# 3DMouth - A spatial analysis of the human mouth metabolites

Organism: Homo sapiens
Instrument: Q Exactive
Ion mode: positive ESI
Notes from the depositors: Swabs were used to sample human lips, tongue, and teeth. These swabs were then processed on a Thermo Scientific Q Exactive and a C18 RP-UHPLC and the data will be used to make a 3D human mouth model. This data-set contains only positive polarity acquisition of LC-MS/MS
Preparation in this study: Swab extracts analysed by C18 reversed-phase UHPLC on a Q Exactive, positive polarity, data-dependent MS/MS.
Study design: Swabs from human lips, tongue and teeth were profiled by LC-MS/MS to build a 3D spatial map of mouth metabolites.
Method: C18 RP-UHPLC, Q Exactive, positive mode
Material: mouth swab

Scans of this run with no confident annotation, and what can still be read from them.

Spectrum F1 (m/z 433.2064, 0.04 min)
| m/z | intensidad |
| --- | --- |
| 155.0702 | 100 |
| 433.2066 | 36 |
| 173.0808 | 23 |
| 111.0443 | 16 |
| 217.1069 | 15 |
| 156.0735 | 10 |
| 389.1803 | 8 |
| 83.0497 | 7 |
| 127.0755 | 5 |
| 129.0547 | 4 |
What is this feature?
Tentatively 1,4,7,14,17,20-hexaoxacyclohexacosane-8,13,21,26-tetrone, O=C1CCCCC(=O)OCCOCCOC(=O)CCCCC(=O)OCCOCCO1 (C20H32O10, [M+H]+). Estimated probability 0.67.
Assigned peaks: 83.0497 C5H7O+ | 111.0443 C6H7O2+ | 127.0755 C7H11O2+ | 173.0808 C8H13O4+ | 217.1069 C10H17O5+ | 389.1803 C18H29O9+ | 433.2066 C20H33O10+ precursor
Structure candidates for C20H32O10 [M+H]+, most likely first: 1,4,7,14,17,20-hexaoxacyclohexacosane-8,13,21,26-tetrone, O=C1CCCCC(=O)OCCOCCOC(=O)CCCCC(=O)OCCOCCO1 (0.67) | none of these (0.33)

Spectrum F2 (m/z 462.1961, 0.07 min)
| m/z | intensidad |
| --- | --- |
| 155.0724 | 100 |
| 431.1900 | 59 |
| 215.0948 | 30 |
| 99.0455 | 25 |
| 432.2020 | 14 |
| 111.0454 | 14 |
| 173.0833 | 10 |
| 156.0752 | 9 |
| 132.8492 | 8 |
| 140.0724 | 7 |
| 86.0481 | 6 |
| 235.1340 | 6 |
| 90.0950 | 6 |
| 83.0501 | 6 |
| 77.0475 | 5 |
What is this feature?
Low-mass fragments fit 111.0454 C6H7O2+, 99.0455 C5H7O2+, 83.0501 C5H7O+. Formula: undetermined. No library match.

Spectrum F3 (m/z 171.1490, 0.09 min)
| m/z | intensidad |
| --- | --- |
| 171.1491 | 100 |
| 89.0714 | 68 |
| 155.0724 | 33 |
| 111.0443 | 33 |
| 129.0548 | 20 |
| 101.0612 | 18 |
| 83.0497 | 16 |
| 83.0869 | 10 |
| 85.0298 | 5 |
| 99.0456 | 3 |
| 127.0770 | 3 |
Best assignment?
Best ion formula, uncertain: C9H19N2O+.

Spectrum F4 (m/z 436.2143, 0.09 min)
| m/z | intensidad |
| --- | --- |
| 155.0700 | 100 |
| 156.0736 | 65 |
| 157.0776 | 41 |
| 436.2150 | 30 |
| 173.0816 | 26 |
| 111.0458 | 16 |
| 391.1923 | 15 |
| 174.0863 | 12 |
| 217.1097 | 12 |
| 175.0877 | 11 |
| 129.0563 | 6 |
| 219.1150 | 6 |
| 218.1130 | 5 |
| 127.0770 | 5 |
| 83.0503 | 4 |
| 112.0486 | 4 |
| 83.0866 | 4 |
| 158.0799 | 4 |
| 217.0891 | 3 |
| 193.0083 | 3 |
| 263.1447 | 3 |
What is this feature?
Reads as magnesium adduct ion (MgC16H34N3O9+). Estimated probability 0.76.

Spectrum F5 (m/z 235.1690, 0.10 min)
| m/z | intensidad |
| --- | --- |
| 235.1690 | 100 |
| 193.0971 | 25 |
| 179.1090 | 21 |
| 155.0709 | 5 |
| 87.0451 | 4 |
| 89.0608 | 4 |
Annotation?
Ion formula C15H23O2+; adduct and structure open. This scan alone may not settle the call.

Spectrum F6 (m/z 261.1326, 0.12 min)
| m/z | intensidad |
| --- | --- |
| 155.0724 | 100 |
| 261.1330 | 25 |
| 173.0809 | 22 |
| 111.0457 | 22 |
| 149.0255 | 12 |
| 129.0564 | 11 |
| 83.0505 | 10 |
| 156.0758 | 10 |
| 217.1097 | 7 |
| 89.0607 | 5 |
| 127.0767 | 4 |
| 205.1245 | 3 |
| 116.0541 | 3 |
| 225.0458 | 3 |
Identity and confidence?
Reads as magnesium adduct ion (MgC12H19N3O2+). Estimated probability 0.65.

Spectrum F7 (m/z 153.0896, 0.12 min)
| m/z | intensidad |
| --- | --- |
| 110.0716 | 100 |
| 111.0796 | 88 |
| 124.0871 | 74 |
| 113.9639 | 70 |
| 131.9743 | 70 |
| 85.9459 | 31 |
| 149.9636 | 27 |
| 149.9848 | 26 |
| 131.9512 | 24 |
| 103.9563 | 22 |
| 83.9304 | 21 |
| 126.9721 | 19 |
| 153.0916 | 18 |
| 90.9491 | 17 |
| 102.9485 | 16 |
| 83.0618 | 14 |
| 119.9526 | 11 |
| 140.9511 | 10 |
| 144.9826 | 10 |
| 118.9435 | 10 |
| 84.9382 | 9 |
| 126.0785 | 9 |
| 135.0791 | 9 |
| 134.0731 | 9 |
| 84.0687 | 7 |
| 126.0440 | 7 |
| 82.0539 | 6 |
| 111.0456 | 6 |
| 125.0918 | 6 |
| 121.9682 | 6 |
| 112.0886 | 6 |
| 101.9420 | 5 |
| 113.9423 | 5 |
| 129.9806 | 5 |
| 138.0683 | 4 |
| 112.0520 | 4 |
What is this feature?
Ion formula C9H13O2+; adduct and structure open. Some main peaks are unassigned, so the spectrum may be mixed.

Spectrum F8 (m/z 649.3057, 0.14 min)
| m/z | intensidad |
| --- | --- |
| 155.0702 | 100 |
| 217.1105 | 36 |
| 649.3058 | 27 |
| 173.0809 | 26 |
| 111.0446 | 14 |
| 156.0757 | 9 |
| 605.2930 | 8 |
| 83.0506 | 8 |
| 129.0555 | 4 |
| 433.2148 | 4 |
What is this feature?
Best ion formula, uncertain: C30H49O15+. Estimated probability 0.66.
Assigned peaks: 83.0506 C5H7O+ | 111.0446 C6H7O2+ | 129.0555 C6H9O3+ | 173.0809 C8H13O4+ | 649.3058 C30H49O15+ precursor
Structure candidates for C30H48O15 [M+H]+, most likely first: O=C1CCCCC(=O)OCCOCCOC(=O)CCCCC(=O)OCCOCCOC(=O)CCCCC(=O)OCCOCCO1 (in silico) (0.22) | none of these (0.78)

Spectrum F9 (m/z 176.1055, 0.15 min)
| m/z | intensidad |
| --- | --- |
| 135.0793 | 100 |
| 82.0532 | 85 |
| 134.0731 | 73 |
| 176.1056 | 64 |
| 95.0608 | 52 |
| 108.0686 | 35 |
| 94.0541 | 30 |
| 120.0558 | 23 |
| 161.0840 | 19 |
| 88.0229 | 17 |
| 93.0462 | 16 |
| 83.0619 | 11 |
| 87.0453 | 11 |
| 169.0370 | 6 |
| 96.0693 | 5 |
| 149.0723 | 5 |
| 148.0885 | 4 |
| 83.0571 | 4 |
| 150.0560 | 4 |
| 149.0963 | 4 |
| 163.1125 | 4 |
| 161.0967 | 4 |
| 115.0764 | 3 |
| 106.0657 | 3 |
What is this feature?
Low-mass fragments fit 87.0453 C4H7O2+, 83.0619 C4H7N2+. Formula: undetermined. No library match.

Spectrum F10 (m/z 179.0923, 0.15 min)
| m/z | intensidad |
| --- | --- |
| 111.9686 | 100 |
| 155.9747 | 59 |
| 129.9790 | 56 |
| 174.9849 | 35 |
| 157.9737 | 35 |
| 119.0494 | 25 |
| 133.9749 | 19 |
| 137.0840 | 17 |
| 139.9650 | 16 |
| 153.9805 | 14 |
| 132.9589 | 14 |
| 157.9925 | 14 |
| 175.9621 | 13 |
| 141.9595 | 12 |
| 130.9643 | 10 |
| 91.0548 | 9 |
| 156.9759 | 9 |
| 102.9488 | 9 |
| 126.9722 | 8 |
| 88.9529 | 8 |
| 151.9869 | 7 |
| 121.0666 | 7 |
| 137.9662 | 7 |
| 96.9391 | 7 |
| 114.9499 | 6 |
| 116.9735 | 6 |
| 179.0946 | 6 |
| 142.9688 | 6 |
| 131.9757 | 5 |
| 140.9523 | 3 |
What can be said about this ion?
Best ion formula, uncertain: C8H11N4O+. This scan alone may not settle the call. Some main peaks are unassigned, so the spectrum may be mixed.

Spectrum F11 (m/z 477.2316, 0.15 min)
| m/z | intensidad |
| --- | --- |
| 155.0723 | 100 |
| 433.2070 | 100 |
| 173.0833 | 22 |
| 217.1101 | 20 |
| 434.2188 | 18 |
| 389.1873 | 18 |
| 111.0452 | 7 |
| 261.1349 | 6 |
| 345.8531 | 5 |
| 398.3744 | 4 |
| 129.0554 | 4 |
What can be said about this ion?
Best ion formula, uncertain: C22H37O11+. This scan alone may not settle the call. Some main peaks are unassigned, so the spectrum may be mixed.

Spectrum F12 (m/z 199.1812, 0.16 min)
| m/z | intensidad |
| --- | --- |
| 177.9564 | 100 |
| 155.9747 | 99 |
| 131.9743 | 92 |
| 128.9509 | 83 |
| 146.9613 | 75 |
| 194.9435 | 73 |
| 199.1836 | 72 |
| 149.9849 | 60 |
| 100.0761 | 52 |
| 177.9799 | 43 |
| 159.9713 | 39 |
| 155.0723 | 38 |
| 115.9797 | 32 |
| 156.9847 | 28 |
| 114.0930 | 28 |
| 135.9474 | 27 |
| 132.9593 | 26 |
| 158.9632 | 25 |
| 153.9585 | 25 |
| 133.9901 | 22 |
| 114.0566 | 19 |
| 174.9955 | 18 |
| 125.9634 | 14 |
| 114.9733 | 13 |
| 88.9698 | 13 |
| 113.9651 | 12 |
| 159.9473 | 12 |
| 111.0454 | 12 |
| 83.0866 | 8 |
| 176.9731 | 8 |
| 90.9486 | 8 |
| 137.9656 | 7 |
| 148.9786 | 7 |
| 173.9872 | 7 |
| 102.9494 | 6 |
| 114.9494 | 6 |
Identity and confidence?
Reads as inorganic or metal-containing ion. This scan alone may not settle the call. Estimated probability 0.78.

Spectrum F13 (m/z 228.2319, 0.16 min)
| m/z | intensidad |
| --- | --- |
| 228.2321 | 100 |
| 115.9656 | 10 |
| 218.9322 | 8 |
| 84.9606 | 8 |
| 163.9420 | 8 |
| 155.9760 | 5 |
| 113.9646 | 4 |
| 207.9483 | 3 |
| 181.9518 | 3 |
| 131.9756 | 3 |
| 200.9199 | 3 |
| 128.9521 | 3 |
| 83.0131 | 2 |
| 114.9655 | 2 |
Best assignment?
Best ion formula, uncertain: C14H30NO+. This scan alone may not settle the call.

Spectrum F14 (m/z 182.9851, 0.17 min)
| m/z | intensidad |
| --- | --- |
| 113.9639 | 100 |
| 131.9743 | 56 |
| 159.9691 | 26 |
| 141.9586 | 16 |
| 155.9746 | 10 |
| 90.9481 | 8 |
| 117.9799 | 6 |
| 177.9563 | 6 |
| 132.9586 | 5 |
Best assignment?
Reads as inorganic or metal-containing ion. Estimated probability 0.80.

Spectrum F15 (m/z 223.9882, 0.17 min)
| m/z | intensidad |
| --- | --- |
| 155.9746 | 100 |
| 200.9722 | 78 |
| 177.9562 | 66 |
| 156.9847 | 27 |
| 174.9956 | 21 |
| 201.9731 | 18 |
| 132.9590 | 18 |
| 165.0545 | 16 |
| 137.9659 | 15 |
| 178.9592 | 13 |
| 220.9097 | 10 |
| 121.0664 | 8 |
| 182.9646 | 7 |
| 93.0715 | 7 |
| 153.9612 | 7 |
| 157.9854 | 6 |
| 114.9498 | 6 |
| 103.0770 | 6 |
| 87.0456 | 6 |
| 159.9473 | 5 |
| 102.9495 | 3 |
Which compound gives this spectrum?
Reads as inorganic or metal-containing ion. Estimated probability 0.80.

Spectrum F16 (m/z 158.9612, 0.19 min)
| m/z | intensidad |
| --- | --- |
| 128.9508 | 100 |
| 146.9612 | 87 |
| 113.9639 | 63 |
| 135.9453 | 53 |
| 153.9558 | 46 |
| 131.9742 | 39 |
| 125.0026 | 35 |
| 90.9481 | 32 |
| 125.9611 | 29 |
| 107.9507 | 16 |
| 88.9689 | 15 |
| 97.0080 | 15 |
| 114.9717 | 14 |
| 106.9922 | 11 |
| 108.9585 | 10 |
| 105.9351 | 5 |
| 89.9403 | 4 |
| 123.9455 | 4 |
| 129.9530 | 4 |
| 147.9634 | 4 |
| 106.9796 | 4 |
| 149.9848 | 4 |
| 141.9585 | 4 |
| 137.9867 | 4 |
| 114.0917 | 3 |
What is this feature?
Reads as inorganic or metal-containing ion. Estimated probability 0.80.
